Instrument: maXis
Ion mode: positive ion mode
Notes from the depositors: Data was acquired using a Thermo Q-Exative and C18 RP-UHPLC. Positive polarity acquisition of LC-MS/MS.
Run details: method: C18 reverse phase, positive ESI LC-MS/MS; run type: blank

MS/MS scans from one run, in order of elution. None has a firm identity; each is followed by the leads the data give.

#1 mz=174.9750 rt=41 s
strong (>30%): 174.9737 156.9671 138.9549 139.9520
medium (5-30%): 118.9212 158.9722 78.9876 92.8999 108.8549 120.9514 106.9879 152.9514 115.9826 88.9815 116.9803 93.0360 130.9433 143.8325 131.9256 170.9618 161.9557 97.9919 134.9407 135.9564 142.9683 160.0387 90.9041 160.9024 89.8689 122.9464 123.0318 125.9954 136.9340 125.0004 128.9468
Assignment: Reads as inorganic or metal-containing ion. Estimated probability 0.65.

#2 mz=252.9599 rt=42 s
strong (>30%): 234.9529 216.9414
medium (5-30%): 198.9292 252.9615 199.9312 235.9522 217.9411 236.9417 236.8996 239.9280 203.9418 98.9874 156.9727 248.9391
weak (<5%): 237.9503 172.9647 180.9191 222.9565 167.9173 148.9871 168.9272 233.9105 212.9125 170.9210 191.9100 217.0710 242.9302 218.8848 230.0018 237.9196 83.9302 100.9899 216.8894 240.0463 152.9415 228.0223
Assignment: Reads as inorganic or metal-containing ion. Estimated probability 0.65.

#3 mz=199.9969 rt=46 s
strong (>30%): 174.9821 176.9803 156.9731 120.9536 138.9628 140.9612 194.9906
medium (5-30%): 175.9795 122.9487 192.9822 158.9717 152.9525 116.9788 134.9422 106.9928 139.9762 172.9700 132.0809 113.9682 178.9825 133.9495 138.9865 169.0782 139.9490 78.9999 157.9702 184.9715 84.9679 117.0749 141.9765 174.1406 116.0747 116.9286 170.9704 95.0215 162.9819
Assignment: Reads as inorganic or metal-containing ion. Estimated probability 0.65.

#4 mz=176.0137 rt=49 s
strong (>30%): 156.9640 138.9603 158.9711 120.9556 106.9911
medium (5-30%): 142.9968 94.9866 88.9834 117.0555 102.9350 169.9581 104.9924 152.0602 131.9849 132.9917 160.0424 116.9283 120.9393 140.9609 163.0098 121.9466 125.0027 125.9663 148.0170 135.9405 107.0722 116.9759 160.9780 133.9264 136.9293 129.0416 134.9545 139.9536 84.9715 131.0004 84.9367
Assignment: Reads as inorganic or metal-containing ion. Estimated probability 0.65.

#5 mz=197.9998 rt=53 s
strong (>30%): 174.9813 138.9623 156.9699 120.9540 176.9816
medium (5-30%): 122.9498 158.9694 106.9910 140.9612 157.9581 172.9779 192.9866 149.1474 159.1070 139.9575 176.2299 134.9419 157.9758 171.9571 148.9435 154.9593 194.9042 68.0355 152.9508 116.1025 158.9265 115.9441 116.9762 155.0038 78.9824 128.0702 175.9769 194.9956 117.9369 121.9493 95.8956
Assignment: Reads as inorganic or metal-containing ion. Estimated probability 0.65.

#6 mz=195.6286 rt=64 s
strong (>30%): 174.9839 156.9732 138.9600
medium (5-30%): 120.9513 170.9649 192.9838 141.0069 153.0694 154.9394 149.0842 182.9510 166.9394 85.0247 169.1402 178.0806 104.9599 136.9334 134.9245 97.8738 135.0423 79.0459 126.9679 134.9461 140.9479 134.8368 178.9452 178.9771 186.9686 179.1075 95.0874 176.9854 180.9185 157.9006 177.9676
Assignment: Reads as inorganic or metal-containing ion. Estimated probability 0.65.

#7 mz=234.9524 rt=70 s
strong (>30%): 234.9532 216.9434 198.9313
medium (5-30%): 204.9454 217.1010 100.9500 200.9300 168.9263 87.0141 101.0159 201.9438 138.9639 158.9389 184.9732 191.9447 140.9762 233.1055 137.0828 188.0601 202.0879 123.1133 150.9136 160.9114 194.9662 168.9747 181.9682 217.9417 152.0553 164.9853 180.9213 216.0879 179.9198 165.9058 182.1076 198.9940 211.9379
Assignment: Reads as inorganic or metal-containing ion. Estimated probability 0.65.

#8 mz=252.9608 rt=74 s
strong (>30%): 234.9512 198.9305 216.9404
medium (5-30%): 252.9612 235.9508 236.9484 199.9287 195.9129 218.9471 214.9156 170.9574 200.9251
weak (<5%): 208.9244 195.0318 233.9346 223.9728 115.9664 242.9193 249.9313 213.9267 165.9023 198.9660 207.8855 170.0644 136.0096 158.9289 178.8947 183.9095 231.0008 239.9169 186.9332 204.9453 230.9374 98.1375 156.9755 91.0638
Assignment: Reads as inorganic or metal-containing ion. Estimated probability 0.80.
